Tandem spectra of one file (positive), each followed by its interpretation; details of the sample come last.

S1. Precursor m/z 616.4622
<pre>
73.064 → 10000 "C4H9O+";
103.075 → 8096 "C5H11O2+";
59.050 → 7490 "C3H7O+";
117.090 → 7466 "C6H13O2+";
87.080 → 7041 "C5H11O+";
89.059 → 5942 "C4H9O2+";
131.106 → 4873 "C7H15O2+";
145.122 → 4607 "C8H17O2+";
147.101 → 3716 "C7H15O3+";
133.086 → 3167 "C6H13O3+";
101.059 → 1923 "C5H9O2+";
101.096 → 1724 "C6H13O+";
161.116 → 1600 "C8H17O3+";
115.074 → 1277 "C6H11O2+";
173.923 → 755;
434.664 → 708;
171.137 → 696 "C10H19O2+";
331.204 → 687;
185.025 → 679;
513.506 → 676;
99.080 → 662 "C6H11O+";
75.044 → 654 "C3H7O2+"
</pre>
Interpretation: C30H66NO11+; most likely C30H62O11 as [M+NH4]+. No structure assigned. Likely class: Organooxygen compounds. tR 8.8 min.
Chance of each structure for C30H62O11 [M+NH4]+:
- CCCCCCCCCCOCCOCCOCCOCCOCCOCCOCCOCCOCCOCCO (0.21)
- something else (0.79)

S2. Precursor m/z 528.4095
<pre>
59.049 → 10000 "C3H7O+";
117.091 → 8989 "C6H13O2+";
89.059 → 6841 "C4H9O2+";
133.086 → 5811 "C6H13O3+";
101.096 → 3728 "C6H13O+";
103.075 → 2179 "C5H11O2+";
87.080 → 1963 "C5H11O+";
145.122 → 1584 "C8H17O2+";
85.101 → 1576 "C6H13+";
175.132 → 1401 "C9H19O3+";
177.111 → 1295 "C8H17O4+";
71.085 → 1282 "C5H11+";
159.138 → 1144 "C9H19O2+";
83.085 → 1008 "C6H11+";
161.117 → 943 "C8H17O3+";
115.075 → 754 "C6H11O2+";
87.044 → 623 "C4H7O2+";
219.162 → 548;
107.070 → 522 "C4H11O3+";
57.033 → 516 "C3H5O+";
99.080 → 511 "C6H11O+";
57.070 → 491 "C4H9+"
</pre>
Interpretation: Ion formula probably C26H58NO9+. tR 8.9 min.
Chance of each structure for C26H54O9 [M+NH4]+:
- CCCCCCCCCCOCCOCCOCCOCCOCCOCCOCCOCCO (0.19)
- something else (0.81)

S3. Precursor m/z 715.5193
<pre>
117.091 → 10000 "C6H13O2+";
59.050 → 8330 "C3H7O+";
59.047 → 2222;
115.075 → 2000 "C6H11O2+";
175.132 → 1847 "C9H19O3+";
403.236 → 1816;
99.080 → 805 "C6H11O+";
101.096 → 643 "C6H13O+";
57.034 → 470 "C3H5O+";
135.101 → 417 "C6H15O3+";
359.210 → 405;
233.175 → 399;
97.064 → 337;
710.338 → 234;
84.898 → 213;
69.975 → 212;
233.139 → 211;
161.063 → 203;
382.395 → 202;
197.856 → 201;
501.731 → 199;
183.927 → 199
</pre>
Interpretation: [M+H]+ of C36H74O13; best candidate, uncertain: PPG (12), CC(O)COC(C)COC(C)COC(C)COC(C)COC(C)COC(C)COC(C)COC(C)COC(C)COC(C)COC(C)CO. Likely class: Organooxygen compounds. tR 9.0 min.
Chance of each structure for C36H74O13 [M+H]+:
- PPG (12), CC(O)COC(C)COC(C)COC(C)COC(C)COC(C)COC(C)COC(C)COC(C)COC(C)COC(C)COC(C)CO (0.67)
- something else (0.33)

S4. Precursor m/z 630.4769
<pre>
59.049 → 10000 "C3H7O+";
117.091 → 8394 "C6H13O2+";
103.075 → 4958 "C5H11O2+";
101.096 → 2355 "C6H13O+";
131.106 → 2258 "C7H15O2+";
87.080 → 2081 "C5H11O+";
175.133 → 1942 "C9H19O3+";
145.121 → 1714 "C8H17O2+";
73.065 → 1354 "C4H9O+";
89.059 → 1074 "C4H9O2+";
115.074 → 942;
101.059 → 789 "C5H9O2+";
57.034 → 605 "C3H5O+";
147.100 → 599 "C7H15O3+";
161.116 → 592 "C8H17O3+";
371.909 → 588;
159.136 → 556;
268.314 → 552;
244.884 → 544;
389.286 → 534;
99.080 → 520 "C6H11O+";
435.971 → 500
</pre>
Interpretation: Ion formula probably C31H68NO11+. This spectrum alone may not be enough to confirm it. tR 9.1 min.

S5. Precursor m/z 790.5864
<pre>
117.091 → 10000 "C6H13O2+";
628.407 → 4902;
630.411 → 4165;
175.132 → 2332 "C9H19O3+";
115.075 → 2247 "C6H11O2+";
710.367 → 2035;
353.136 → 1078;
59.049 → 985 "C3H7O+";
233.174 → 985 "C12H25O4+";
358.171 → 966;
372.166 → 956;
99.080 → 789 "C6H11O+";
453.124 → 779;
354.141 → 776;
454.119 → 767;
357.168 → 764 "C21H25O5+";
284.929 → 748;
182.996 → 724;
87.044 → 706 "C4H7O2+";
280.342 → 652;
407.650 → 609;
360.965 → 593
</pre>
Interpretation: Likely CC(O)COC(C)COC(C)COC(C)COC(C)COC(C)COC(C)COC(C)COC(C)COC(C)COC(C)COC(C)COC(C)CO (C39H80O14, [M+NH4]+). tR 9.4 min.
Chance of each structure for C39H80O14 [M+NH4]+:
- CC(O)COC(C)COC(C)COC(C)COC(C)COC(C)COC(C)COC(C)COC(C)COC(C)COC(C)COC(C)COC(C)CO (0.71)
- something else (0.29)

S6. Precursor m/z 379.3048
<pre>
89.059 → 10000 "C4H9O2+";
133.086 → 6343 "C6H13O3+";
85.101 → 2399 "C6H13+";
71.085 → 1621 "C5H11+";
177.112 → 1109 "C8H17O4+";
239.148 → 923 "C10H23O6+ (loss of C10H20)";
107.070 → 914 "C4H11O3+";
151.096 → 801 "C6H15O4+";
57.070 → 577 "C4H9+";
83.085 → 497 "C6H11+";
195.123 → 487 "C8H19O5+ (loss of C12H24O)";
123.080 → 485 "C8H11O+";
130.086 → 319;
109.101 → 297;
73.065 → 289;
95.085 → 284;
123.117 → 236;
97.101 → 234;
121.101 → 216;
99.117 → 186;
321.241 → 185;
87.043 → 185
</pre>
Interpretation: [M+H]+ of C20H42O6; a weak lead is 2-[2-[2-[2-(2-decoxyethoxy)ethoxy]ethoxy]ethoxy]ethanol, CCCCCCCCCCOCCOCCOCCOCCOCCO or something close to it. Likely class: Organooxygen compounds. tR 9.5 min.
Chance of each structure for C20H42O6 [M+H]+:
- 2-[2-[2-[2-(2-decoxyethoxy)ethoxy]ethoxy]ethoxy]ethanol, CCCCCCCCCCOCCOCCOCCOCCOCCO (0.62)
- CCCCCCC(C)CCOCCOCCOCCOCCOCCO (0.03)
- something else (0.35)

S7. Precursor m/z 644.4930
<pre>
59.050 → 10000 "C3H7O+";
117.091 → 8833 "C6H13O2+";
87.080 → 4182 "C5H11O+";
101.096 → 3838 "C6H13O+";
103.075 → 3118 "C5H11O2+";
145.122 → 2668 "C8H17O2+";
59.047 → 2314;
159.138 → 1482 "C9H19O2+";
83.085 → 1138 "C6H11+";
115.075 → 1101 "C6H11O2+";
175.133 → 1017 "C9H19O3+";
161.117 → 807 "C8H17O3+";
99.080 → 627 "C6H11O+";
233.174 → 600 "C12H25O4+";
101.059 → 553 "C5H9O2+";
135.101 → 485 "C6H15O3+";
87.044 → 467 "C4H7O2+";
219.158 → 367;
57.034 → 366;
89.059 → 359;
176.016 → 243;
464.806 → 231
</pre>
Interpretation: C32H70NO11+; most likely C32H66O11 as [M+NH4]+. No structure assigned. Likely class: Organooxygen compounds. This scan alone may not settle the call. tR 9.5 min.
Chance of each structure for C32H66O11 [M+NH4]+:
- CCCCCCCCCCCCOCCOCCOCCOCCOCCOCCOCCOCCOCCOCCO (0.30)
- CC(C)CC(C)CC(CC(C)C)OCCOCCOCCOCCOCCOCCOCCOCCOCCOCCO (0.05)
- CCCCCCCCCCC(C)OCCOCCOCCOCCOCCOCCOCCOCCOCCOCCO (in silico) (0.03)
- something else (0.62)

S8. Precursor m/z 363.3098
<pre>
89.059 → 10000;
133.086 → 5112;
71.085 → 1943 "C5H11+";
85.101 → 1783 "C6H13+";
195.122 → 1741 "C8H19O5+ (loss of C12H24)";
107.070 → 1298 "C4H11O3+";
151.096 → 1007 "C6H15O4+";
57.070 → 940 "C4H9+";
177.112 → 698;
90.063 → 487;
134.089 → 387;
130.086 → 325;
97.101 → 276;
73.064 → 249;
196.126 → 204;
111.117 → 201;
99.117 → 176;
86.104 → 151;
113.132 → 139;
87.044 → 138;
69.070 → 130;
72.089 → 127
</pre>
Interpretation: [M+H]+ of C20H42O5; a weak lead is 3,6,9,12-Tetraoxatetracosan-1-ol, CCCCCCCCCCCCOCCOCCOCCOCCO or something close to it. Likely class: Organooxygen compounds. tR 9.6 min.
Chance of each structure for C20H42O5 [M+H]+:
- 3,6,9,12-Tetraoxatetracosan-1-ol, CCCCCCCCCCCCOCCOCCOCCOCCO (0.66)
- something else (0.34)

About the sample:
Source given for the study: environmental samples
Instrument: LTQ Orbitrap Elite
Study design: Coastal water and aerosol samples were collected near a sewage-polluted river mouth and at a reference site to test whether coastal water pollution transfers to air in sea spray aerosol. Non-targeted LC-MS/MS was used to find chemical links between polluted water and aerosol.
This injection: material: sea spray aerosol on filter
Study: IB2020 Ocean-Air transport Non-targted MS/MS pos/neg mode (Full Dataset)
